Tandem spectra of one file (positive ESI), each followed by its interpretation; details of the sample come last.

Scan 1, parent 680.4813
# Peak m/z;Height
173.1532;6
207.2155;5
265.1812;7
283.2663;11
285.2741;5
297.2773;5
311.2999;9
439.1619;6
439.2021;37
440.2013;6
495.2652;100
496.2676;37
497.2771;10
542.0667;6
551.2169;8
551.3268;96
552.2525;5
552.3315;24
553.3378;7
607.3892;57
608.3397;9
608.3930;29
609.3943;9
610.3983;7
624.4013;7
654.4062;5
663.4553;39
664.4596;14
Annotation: Tentatively Tris(2,4-di-tert-butylphenyl)phosphate, CC(C)(C)c1ccc(OP(=O)(Oc2ccc(C(C)(C)C)cc2C(C)(C)C)Oc2ccc(C(C)(C)C)cc2C(C)(C)C)c(C(C)(C)C)c1 (C42H63O4P, [M+NH4]+). Likely class: Organic phosphoric acids and derivatives. (p = 0.60). tR 451 s.
Annotated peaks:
439.2021 C26H32O4P+
495.2652 C30H40O4P+ loss of C12H27N
551.3268 C34H48O4P+ loss of C8H19N
607.3892 C38H56O4P+ loss of C4H11N
Ranked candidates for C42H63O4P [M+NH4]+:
Tris(2,4-di-tert-butylphenyl)phosphate, CC(C)(C)c1ccc(OP(=O)(Oc2ccc(C(C)(C)C)cc2C(C)(C)C)Oc2ccc(C(C)(C)C)cc2C(C)(C)C)c(C(C)(C)C)c1 0.60
other 0.40

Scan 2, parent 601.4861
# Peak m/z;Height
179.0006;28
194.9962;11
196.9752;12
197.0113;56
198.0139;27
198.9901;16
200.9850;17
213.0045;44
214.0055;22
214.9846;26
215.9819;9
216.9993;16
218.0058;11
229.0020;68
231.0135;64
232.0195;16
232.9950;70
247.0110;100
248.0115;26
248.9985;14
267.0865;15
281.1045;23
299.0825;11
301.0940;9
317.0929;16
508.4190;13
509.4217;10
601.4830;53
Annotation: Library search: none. No confident formula. tR 408 s.

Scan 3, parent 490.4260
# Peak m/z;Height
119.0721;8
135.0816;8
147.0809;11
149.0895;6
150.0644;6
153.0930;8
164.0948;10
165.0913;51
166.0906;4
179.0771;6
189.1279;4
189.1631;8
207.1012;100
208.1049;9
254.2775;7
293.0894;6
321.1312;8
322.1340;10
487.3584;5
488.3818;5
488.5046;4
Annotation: Likely formula C31H52O3 ([M+NH4]+, ion C31H56NO3+). Likely class: Prenol lipids. A better scan would help confirm this. (p = 0.74). tR 464 s.
Annotated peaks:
147.0809 C10H11O+
165.0913 C10H13O2+
189.1279 C13H17O+
189.1631 C14H21+
207.1012 C12H15O3+
Ranked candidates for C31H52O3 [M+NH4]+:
alpha-TOCHOPHERYL ACETATE, CC(=O)Oc1c(C)c(C)c2c(c1C)CCC(C)(CCCC(C)CCCC(C)CCCC(C)C)O2 0.27
CCC(C)CCCC(C)CCCC(C)CCC1(C)CCc2c(C)c(OC(C)=O)c(C)c(C)c2O1 0.03
CC(=O)Oc1c(C)c(C)c2c(c1C)CCC(C)(CCCCC(C)CCCC(C)CCC(C)C)O2 0.03
other 0.67

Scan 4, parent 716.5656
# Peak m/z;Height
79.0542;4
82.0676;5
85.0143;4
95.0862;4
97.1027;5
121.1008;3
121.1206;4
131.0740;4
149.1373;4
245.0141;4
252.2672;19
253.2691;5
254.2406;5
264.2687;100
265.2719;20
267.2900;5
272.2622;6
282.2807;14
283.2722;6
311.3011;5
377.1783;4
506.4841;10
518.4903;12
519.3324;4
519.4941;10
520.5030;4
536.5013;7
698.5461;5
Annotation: Likely the lipid HexCer 34:1;O3 (C40H77NO9, [M+H]+). A better scan would help confirm this. (p = 0.71). tR 451 s.
Annotated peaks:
79.0542 C6H7+
95.0862 C7H11+
252.2672 C17H34N+
264.2687 C18H34N+
506.4841 C37H62+•
518.4903 C34H64NO2+ loss of C6H14O7
536.5013 C34H66NO3+ loss of C6H12O6

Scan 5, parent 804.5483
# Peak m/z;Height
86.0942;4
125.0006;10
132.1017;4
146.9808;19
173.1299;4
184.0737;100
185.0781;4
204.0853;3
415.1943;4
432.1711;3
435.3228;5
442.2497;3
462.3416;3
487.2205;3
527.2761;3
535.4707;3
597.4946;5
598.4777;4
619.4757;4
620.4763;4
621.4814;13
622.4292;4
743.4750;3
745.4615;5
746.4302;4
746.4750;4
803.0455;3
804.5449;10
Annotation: Likely the lipid PC 38:7 (C46H78NO8P, [M+H]+). (p = 0.90). tR 371 s.
Annotated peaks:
132.1017 C6H14NO2+
184.0737 C5H15NO4P+
435.3228 C23H48O5P+
598.4777 C31H69NO7P+
804.5449 precursor

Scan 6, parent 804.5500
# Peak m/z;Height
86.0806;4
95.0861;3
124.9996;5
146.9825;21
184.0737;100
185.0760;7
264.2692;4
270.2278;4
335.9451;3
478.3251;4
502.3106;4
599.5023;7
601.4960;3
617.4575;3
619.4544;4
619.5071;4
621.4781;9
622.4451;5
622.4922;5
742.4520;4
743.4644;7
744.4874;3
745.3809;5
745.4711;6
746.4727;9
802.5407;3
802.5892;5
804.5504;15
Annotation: Likely the lipid PC 38:7 (C46H78NO8P, [M+H]+). (p = 0.89). tR 379 s.
Annotated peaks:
124.9996 C2H6O4P+
184.0737 C5H15NO4P+
599.5023 C39H67O4+
746.4727 C42H69NO8P+ loss of C4H10
804.5504 precursor

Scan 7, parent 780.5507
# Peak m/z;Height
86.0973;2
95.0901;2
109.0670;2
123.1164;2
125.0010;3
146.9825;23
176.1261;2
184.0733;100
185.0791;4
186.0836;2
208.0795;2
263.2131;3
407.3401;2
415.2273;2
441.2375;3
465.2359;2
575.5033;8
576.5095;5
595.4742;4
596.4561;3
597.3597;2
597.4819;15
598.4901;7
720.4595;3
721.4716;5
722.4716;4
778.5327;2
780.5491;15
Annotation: Tentative composition C42H80NNaO8P+. Likely class: Glycerophospholipids. (p = 0.62). tR 403 s.
Annotated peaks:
146.9825 C2H5NaO4P+
575.5033 C37H67O4+
598.4901 C33H70NNaO4P+ loss of C9H10O4
722.4716 C38H70NNaO8P+ loss of C4H10
780.5491 precursor

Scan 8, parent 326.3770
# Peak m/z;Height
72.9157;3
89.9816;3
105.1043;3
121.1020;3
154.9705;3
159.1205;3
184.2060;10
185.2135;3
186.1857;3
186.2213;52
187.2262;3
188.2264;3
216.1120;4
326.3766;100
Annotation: Likely Didecyl-dimethylammonium, CCCCCCCCCC[N+](C)(C)CCCCCCCCCC or a close isomer (C22H48N, [M]+). Likely class: Organonitrogen compounds. (p = 0.82). tR 364 s.
Annotated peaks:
184.2060 C12H26N+ loss of C10H22
186.2213 C12H28N+ loss of C10H20
326.3766 precursor
Ranked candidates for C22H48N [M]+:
Didecyl-dimethylammonium, CCCCCCCCCC[N+](C)(C)CCCCCCCCCC 0.45
other 0.55

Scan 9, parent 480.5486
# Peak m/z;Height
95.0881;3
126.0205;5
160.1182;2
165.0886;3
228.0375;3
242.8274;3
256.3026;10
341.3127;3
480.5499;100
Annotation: Tentative composition C33H70N+. A better scan would help confirm this. tR 366 s.

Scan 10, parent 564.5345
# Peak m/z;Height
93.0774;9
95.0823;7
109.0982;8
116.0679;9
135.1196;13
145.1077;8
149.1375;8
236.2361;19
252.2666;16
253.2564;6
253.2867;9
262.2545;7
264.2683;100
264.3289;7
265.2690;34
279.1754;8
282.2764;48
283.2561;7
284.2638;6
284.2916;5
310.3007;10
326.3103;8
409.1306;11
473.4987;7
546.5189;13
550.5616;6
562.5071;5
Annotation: Likely formula C36H69NO3 ([M+H]+, ion C36H70NO3+). tR 462 s.

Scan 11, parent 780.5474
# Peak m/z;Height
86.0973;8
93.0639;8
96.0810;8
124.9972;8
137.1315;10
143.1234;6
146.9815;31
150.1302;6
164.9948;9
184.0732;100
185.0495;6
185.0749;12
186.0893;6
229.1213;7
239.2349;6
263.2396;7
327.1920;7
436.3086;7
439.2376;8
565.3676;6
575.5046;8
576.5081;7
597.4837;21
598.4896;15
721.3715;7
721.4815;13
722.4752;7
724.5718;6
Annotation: Tentative composition C42H80NNaO8P+. Likely class: Glycerophospholipids. (p = 0.62). tR 477 s.
Annotated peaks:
96.0810 C6H10N+
137.1315 C10H17+
146.9815 C2H5NaO4P+
229.1213 C15H17O2+
598.4896 C37H67NaO4+•

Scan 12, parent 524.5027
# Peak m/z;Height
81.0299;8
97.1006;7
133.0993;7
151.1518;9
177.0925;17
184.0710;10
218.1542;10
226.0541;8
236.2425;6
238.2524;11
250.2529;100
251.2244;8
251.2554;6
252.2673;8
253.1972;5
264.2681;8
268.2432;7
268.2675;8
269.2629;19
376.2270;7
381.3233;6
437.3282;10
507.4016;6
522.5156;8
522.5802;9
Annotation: Tentatively the lipid Cer 33:1;O2 (C33H65NO3, [M+H]+). (p = 0.61). tR 424 s.
Annotated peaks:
97.1006 C7H13+
238.2524 C16H32N+
250.2529 C17H32N+
252.2673 C17H34N+
264.2681 C18H34N+

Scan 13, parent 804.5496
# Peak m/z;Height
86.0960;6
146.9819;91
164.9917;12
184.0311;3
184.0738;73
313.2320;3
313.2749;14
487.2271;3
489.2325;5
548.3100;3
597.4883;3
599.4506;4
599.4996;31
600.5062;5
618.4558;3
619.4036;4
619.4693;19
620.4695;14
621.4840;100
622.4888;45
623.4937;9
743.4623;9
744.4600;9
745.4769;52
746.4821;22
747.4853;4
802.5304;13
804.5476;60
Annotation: Tentatively the lipid PC 36:4 (C44H80NO8P, [M+Na]+). (p = 0.59). tR 376 s.
Annotated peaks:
86.0960 C5H12N+
146.9819 C2H5NaO4P+
164.9917 C2H7NaO5P+
313.2749 C22H35N+•
600.5062 C33H72NNaO4P+
745.4769 C41H71NaO8P+ loss of C3H9N
804.5476 precursor

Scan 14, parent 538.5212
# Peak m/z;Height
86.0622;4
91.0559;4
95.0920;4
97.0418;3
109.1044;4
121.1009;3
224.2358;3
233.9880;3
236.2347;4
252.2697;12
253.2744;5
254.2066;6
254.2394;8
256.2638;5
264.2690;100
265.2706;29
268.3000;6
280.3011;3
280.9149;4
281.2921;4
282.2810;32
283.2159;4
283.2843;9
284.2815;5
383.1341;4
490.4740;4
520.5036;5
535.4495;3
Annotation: Tentatively the lipid Cer 34:1;O2 (C34H67NO3, [M+H]+). A better scan would help confirm this. (p = 0.51). tR 457 s.
Annotated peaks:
256.2638 C16H34NO+
264.2690 C18H34N+
268.3000 C18H38N+

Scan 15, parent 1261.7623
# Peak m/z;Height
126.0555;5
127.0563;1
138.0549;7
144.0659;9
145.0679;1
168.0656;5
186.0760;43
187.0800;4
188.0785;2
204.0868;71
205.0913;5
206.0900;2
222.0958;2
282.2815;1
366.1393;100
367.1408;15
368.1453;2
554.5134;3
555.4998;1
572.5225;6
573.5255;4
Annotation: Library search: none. No confident formula. Small ions: 144.0659 C6H10NO3+, 138.0549 C7H8NO2+. tR 372 s.

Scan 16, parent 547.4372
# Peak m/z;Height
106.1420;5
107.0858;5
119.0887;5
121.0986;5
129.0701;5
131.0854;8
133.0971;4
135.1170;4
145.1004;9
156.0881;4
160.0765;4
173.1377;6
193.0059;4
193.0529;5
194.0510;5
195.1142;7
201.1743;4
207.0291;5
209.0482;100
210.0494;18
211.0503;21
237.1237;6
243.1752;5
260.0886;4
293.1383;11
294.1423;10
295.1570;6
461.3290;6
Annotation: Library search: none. No confident formula. Small ions: 145.1004 C11H13+, 131.0854 C10H11+, 129.0701 C10H9+. tR 411 s.

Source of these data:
Source: Mus musculus
Mass spectrometer: impact
Material: feces
Genotype: ApoE knockout
Title: ApoE-Knockout Mice Hypoxia Antibiotics
Keywords: Fecal, Mouse, Hypoxia
